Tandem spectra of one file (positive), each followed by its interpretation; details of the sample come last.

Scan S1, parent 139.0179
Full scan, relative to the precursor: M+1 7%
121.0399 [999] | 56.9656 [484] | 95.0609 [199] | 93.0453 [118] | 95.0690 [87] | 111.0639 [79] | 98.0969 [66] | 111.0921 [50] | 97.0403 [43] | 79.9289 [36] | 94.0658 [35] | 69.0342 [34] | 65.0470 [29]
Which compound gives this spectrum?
Reads as calcium adduct ion (CaC4H7N2O+). This scan alone may not settle the call. Observed at 528 s. Energy setting: 35.

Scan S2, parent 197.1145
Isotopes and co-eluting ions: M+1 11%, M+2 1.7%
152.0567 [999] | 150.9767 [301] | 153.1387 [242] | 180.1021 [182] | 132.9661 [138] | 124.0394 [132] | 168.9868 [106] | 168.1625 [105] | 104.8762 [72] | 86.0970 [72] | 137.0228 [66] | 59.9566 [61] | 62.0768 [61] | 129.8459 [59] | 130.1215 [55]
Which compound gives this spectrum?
Losses from the precursor: C2H7N to 152.0567. Low-mass fragments fit 124.0394 C6H6NO2+. Observed at 529 s. Energy setting: 35.

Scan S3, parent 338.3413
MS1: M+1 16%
338.3417 [999] <precursor> | 69.0707 [411] <C5H9+> | 83.0862 [403] <C6H11+> | 97.1017 [334] <C7H13+> | 57.0707 [281] <C4H9+> | 321.3155 [250] <C22H41O+ loss of NH3> | 95.0860 [237] <C7H11+> | 71.0863 [211] <C5H11+> | 81.0705 [202] <C6H9+> | 303.3045 [182] | 135.1170 [153] <C10H15+> | 111.1172 [136] <C8H15+> | 55.0551 [118] <C4H7+> | 109.1017 [110] <C8H13+> | 100.0762 [108] <C5H10NO+> | 97.0653 [108] <C6H9O+> | 114.0918 [108] <C6H12NO+> | 67.0550 [107] <C5H7+>
Best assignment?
C22H44NO+; most likely C22H43NO as [M+H]+. No structure assigned. Observed at 529 s. Energy setting: 35.

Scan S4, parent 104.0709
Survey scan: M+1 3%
58.0659 [999] <C3H8N+ loss of CH2O2> | 104.0710 [410] <precursor> | 86.0607 [107] <C4H8NO+ loss of H2O> | 57.0343 [41] <C3H5O+ loss of CH5NO>
Identity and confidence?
[M+H]+ of C4H9NO2; a weak lead is 3-aminoisobutanoic acid, CC(CN)C(=O)O or something close to it. Observed at 530 s. Energy setting: 35.
Possible structures for C4H9NO2 [M+H]+ (probability): 3-aminoisobutanoic acid, CC(CN)C(=O)O: 0.35; something else: 0.65

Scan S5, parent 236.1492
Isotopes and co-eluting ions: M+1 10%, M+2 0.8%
236.1492 [999] <precursor> | 58.0659 [60] <C3H8N+> | 60.0816 [33] <C3H10N+ protonated trimethylamine> | 87.0447 [31] <C4H7O2+> | 59.0737 [28] | 75.0448 [26] <C3H7O2+> | 57.0343 [26] <C3H5O+> | 131.0704 [17] <C6H11O3+> | 85.0290 [11] <C4H5O2+> | 144.1021 [9] <C7H14NO2+ (*CCC(C(=O)[O-])[N+](C)(C)C)> | 105.0550 [7] <C4H9O3+ (*COCC(O)CO)> | 73.0291 [5] <C3H5O2+>
Which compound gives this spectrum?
Likely C[N+](C)(C)C(CCOCC(O)CO)C(=O)[O-] (C10H21NO5, [M+H]+). Observed at 531 s. Energy setting: 35.
Possible structures for C10H21NO5 [M+H]+ (probability): C[N+](C)(C)C(CCOCC(O)CO)C(=O)[O-]: 0.76; something else: 0.24

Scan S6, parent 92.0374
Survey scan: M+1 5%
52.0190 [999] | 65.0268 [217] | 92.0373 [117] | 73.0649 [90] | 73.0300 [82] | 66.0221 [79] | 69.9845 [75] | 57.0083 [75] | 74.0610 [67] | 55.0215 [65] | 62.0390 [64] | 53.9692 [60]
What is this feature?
Losses from the precursor: HCN to 65.0268. Observed at 532 s. Energy setting: 35.

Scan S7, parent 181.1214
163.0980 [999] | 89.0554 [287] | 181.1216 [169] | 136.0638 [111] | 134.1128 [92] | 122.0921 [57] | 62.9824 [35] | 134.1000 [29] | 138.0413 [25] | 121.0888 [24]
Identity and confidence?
Losses from the precursor: C2H7N to 136.0638. Observed at 532 s. Energy setting: 35.

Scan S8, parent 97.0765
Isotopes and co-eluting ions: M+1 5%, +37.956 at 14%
97.0765 [999] <precursor> | 56.0503 [35] <C3H6N+ loss of C2H3N> | 56.9655 [20] | 70.0659 [15] <C4H8N+ loss of HCN>
Identity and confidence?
Ion formula probably C5H9N2+. Observed at 533 s. Energy setting: 35.

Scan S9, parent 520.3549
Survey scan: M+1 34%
215.0847 [999] <C10H16O3P+> | 215.0715 [926] | 251.0472 [653] <C12H12O4P+> | 363.1725 [512] <C20H28O4P+> | 419.2345 [479] <C24H36O4P+> | 307.1096 [383] <C16H20O4P+> | 475.2954 [341] | 135.0121 [196] | 106.9081 [183] | 442.9429 [175] | 54.0592 [150] | 126.8379 [147]
Best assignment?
Tentatively bis(2,4-ditert-butylphenyl) ethyl phosphate, CCOP(=O)(Oc1ccc(C(C)(C)C)cc1C(C)(C)C)Oc1ccc(C(C)(C)C)cc1C(C)(C)C (C30H47O4P, [M+NH4]+). This scan alone may not settle the call. Observed at 539 s. Energy setting: 35.
Possible structures for C30H47O4P [M+NH4]+ (probability): bis(2,4-ditert-butylphenyl) ethyl phosphate, CCOP(=O)(Oc1ccc(C(C)(C)C)cc1C(C)(C)C)Oc1ccc(C(C)(C)C)cc1C(C)(C)C: 0.70; something else: 0.30

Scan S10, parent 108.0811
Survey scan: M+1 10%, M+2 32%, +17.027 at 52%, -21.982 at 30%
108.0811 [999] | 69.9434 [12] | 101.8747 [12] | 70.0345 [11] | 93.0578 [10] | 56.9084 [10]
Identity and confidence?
Ion formula probably C7H10N+. This scan alone may not settle the call. Observed at 544 s. Energy setting: 35.

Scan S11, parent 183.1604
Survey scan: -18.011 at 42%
110.0716 [999] <C5H8N3+ loss of C4H11N> | 166.1339 [652] <C9H16N3+ loss of NH3> | 86.0355 [279] | 183.1607 [275] <precursor> | 113.0460 [118] | 112.0621 [61] | 95.0861 [54] <C7H11+ loss of C2H8N4> | 178.0386 [49] | 98.9846 [45] | 96.0814 [45] <C6H10N+ loss of C3H9N3> | 97.0510 [45] | 155.1065 [45] | 141.0409 [41] | 81.0704 [41] <C6H9+> | 136.1414 [40] | 70.0406 [40] | 94.0298 [36] | 123.0808 [34]
Best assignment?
Ion formula probably C9H19N4+. The call may need more than this one scan. Observed at 545 s. Energy setting: 35.

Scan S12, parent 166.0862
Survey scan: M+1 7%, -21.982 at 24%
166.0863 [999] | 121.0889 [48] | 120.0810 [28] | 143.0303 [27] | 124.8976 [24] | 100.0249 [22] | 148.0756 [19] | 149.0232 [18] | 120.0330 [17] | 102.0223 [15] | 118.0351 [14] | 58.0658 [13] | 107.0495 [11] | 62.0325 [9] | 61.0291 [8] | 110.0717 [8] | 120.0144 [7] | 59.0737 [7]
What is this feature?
The ion is C9H12NO2+. Observed at 549 s. Energy setting: 35.

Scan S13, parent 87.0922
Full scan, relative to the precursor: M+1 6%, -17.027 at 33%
70.0658 [999] <C4H8N+ loss of NH3> | 87.0923 [233] <precursor> | 58.0659 [32] | 53.0395 [28]
Best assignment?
C4H11N2+; most likely C4H10N2 as [M+H]+. No structure assigned. Observed at 550 s. Energy setting: 35.
Possible structures for C4H10N2 [M+H]+ (probability): 2-methylprop-1-ene-1,1-diamine, CC(C)=C(N)N: 0.11; 1-imino-2-methylpropan-2-amine, CC(C)(N)C=N: 0.04; but-3-ene-1,1-diamine, C=CCC(N)N: 0.04; 2-(methylideneamino)propan-2-amine, C=NC(C)(C)N: 0.04; pyrrolidin-3-amine, NC1CCNC1: 0.03; something else: 0.74

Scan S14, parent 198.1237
95.0609 [999] <C5H7N2+> | 154.1339 [619] <C8H16N3+ loss of CO2> | 198.1261 [417] <precursor> | 60.0816 [328] <C3H10N+> | 124.0395 [74] <C6H6NO2+ loss of C3H10N2> | 83.0862 [48] <C6H11+> | 152.1072 [33] | 68.0503 [29] | 57.0706 [24] | 180.1019 [22]
Identity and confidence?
Tentatively Hercynine, C[N+](C)(C)C(Cc1cnc[nH]1)C(=O)[O-] (C9H15N3O2, [M+H]+). Class: Carboxylic acids and derivatives. The spectrum may be mixed. Observed at 551 s. Energy setting: 35.
Possible structures for C9H15N3O2 [M+H]+ (probability): Hercynine, C[N+](C)(C)C(Cc1cnc[nH]1)C(=O)[O-]: 0.70; something else: 0.30

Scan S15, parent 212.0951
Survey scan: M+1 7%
212.0951 [999] <precursor> | 90.0919 [98] <C4H12NO+> | 123.0112 [81] <C3H7O3S+ loss of C4H11NO> | 72.0815 [53] <C4H10N+> | 168.0690 [32] <C5H14NO3S+ loss of C2H4O> | 59.0499 [9] <C3H7O+> | 58.0659 [8] <C3H8N+>
What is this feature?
The ion is C7H18NO4S+. Observed at 553 s. Energy setting: 35.
Possible structures for C7H17NO4S [M+H]+ (probability): C[N+](C)(CCO)CCCS(=O)(=O)[O-]: 0.30; something else: 0.70

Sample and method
MS platform: Q Exactive
This injection: setting: Puget Sound seawater, 8 m depth, summer; latitude and longitude as deposited: 48.15 N, 123.01 W; time: 24 hours; material: marine particulate matter on filter; method: HILIC positive mode DDA; dose: 90 nM; treatment: 13C7,15N-labelled homarine
Study: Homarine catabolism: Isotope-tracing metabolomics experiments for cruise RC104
